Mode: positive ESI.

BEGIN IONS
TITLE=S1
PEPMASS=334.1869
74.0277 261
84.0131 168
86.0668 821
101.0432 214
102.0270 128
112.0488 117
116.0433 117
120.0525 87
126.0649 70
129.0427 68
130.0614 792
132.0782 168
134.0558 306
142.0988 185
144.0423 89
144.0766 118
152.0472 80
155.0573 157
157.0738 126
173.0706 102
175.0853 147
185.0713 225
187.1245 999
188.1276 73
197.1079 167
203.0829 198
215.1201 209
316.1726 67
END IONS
Fragments with one fitting formula: 144.0766 C5H10N3O2+. Retention 1.0 min.

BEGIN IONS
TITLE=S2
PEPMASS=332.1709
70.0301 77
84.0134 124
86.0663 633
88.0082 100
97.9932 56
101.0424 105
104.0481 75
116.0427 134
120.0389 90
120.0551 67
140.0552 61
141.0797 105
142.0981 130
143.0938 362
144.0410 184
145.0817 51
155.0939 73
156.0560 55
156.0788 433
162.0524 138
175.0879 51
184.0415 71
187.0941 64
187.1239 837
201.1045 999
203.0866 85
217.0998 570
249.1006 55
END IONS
Fragments with one fitting formula: 120.0551 C6H6N3+. Retention 2.1 min.

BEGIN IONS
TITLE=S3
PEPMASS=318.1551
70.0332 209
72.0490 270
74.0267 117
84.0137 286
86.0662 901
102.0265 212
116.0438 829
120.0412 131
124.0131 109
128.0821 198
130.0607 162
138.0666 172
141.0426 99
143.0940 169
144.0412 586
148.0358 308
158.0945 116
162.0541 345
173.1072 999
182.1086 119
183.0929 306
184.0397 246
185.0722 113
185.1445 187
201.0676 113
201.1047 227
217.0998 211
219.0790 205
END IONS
Fragments with one fitting formula: 173.1072 C11H13N2+. Retention 0.6 min.

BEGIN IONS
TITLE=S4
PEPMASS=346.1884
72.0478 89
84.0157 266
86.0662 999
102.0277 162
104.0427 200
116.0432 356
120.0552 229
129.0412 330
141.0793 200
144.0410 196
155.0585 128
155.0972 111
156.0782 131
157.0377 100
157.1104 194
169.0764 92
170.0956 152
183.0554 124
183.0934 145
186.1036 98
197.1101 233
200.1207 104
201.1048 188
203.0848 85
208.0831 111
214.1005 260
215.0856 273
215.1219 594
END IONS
Fragments with one fitting formula: 170.0956 C12H12N+, 120.0552 C6H6N3+. Retention 2.1 min.

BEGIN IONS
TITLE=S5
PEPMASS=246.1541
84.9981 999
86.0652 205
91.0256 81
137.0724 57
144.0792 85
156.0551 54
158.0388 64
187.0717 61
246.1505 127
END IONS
Ranked ion formulas (unconfirmed): C12H24NO2S+, score 0.12. Retention 1.7 min.

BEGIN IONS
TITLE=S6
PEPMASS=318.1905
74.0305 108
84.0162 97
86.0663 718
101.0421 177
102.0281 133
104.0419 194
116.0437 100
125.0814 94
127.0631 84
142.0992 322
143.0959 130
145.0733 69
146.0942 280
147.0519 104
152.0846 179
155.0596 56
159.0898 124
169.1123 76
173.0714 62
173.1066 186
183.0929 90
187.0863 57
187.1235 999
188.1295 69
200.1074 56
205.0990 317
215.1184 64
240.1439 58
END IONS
Fragments with one fitting formula: 173.1066 C11H13N2+, 125.0814 C5H9N4+. Retention 2.3 min.

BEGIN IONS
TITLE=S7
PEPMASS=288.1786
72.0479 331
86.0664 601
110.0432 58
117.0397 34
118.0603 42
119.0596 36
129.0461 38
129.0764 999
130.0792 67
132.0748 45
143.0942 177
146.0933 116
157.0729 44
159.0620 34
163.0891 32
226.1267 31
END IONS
Likely magnesium adduct ion: MgC13H28O5+. Retention 2.4 min.

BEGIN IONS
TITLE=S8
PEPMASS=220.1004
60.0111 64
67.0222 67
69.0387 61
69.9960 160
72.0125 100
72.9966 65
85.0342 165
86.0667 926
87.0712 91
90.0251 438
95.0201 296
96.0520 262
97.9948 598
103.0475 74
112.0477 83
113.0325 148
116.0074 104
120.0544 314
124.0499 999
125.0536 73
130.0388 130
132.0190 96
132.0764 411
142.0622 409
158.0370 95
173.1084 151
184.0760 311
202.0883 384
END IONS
Losses from the precursor: H2O to 202.0883. Retention 0.6 min.

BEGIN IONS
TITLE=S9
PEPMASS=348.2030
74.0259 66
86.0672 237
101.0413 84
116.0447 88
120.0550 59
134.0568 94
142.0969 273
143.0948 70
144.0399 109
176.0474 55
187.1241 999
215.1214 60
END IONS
Fragments with one fitting formula: 142.0969 C6H12N3O+, 120.0550 C6H6N3+. Retention 1.8 min.

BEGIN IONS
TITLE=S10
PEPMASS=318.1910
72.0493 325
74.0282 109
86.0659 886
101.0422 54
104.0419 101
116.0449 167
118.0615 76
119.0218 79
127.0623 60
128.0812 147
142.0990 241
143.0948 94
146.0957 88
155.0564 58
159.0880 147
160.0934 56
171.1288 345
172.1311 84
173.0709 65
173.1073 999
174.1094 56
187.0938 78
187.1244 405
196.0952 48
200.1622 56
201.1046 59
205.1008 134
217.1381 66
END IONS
Fragments with one fitting formula: 173.1073 C11H13N2+, 128.0812 C5H10N3O+. Retention 2.2 min.

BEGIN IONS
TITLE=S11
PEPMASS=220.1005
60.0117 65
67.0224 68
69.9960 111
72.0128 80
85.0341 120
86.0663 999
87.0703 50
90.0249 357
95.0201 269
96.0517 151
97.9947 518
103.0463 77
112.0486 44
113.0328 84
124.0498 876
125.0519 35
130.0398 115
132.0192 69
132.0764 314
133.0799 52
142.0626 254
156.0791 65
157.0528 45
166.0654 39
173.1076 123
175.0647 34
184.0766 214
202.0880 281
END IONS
No annotation. Retention 0.6 min.

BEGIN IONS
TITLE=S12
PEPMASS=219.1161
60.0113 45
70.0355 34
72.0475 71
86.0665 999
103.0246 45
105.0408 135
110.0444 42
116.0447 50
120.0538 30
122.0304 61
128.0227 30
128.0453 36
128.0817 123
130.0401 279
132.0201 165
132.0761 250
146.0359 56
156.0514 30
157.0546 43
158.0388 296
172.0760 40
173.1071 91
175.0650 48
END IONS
Not annotated. Retention 0.6 min.

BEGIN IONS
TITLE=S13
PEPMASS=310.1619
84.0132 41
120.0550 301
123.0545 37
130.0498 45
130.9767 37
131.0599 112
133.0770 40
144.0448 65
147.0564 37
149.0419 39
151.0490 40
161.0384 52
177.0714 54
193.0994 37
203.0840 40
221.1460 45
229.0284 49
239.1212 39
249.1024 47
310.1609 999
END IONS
Fragments with one fitting formula: 131.0599 C8H7N2+, 130.0498 C5H8NO3+, 120.0550 C6H6N3+. Retention 2.0 min.

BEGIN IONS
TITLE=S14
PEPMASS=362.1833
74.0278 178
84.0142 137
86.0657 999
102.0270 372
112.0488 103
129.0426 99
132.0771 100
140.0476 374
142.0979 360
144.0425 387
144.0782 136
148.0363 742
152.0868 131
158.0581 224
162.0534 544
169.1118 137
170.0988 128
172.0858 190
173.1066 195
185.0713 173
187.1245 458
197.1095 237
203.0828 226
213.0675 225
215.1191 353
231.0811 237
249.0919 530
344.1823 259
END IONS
Fragments with one fitting formula: 173.1066 C11H13N2+. Retention 1.0 min.

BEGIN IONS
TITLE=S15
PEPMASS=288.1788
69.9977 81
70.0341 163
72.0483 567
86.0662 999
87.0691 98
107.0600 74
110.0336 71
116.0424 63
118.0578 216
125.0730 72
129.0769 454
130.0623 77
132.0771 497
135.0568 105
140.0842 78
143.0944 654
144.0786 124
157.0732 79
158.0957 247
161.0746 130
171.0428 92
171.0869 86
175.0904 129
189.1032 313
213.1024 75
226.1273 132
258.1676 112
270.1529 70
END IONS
Losses from the precursor: CH2O to 258.1676. Fragments with one fitting formula: 171.0869 C6H11N4O2+, 158.0957 C11H12N+, 107.0600 C6H7N2+. Retention 2.4 min.

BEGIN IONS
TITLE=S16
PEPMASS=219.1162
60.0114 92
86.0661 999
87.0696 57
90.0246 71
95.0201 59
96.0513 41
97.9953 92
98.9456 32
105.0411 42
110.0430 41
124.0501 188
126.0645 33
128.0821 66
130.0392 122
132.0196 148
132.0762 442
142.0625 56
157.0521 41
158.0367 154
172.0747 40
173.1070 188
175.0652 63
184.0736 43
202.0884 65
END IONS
Unassigned. Retention 0.6 min.

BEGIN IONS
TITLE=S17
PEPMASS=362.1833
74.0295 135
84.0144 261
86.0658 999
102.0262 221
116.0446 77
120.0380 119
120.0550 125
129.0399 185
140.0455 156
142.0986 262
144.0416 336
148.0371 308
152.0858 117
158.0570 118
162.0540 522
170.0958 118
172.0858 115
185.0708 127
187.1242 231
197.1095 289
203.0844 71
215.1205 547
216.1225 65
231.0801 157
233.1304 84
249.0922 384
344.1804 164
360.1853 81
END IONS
Fragments with one fitting formula: 170.0958 C12H12N+, 120.0550 C6H6N3+. Retention 1.0 min.

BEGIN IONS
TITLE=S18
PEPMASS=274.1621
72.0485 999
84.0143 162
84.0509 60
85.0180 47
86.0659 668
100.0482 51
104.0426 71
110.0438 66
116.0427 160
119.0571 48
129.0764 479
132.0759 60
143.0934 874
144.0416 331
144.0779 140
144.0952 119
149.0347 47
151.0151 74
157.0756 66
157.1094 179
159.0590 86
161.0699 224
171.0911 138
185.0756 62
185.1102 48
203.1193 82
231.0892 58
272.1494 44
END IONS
Unknown. Retention 0.9 min.

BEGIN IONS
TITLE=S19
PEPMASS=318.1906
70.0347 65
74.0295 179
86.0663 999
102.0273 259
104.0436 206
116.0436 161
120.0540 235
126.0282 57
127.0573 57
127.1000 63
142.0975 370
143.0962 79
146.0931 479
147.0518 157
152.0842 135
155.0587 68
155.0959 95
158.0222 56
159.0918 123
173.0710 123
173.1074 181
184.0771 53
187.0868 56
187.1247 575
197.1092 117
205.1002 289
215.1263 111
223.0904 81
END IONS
Fragments with one fitting formula: 173.1074 C11H13N2+. Retention 2.3 min.

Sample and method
Sample origin: Gomphus clavatus
MS platform: impact HD
Run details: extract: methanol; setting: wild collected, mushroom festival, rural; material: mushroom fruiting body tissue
Title: Mount Pisgah Mushrooms 2019 Samples
Accession: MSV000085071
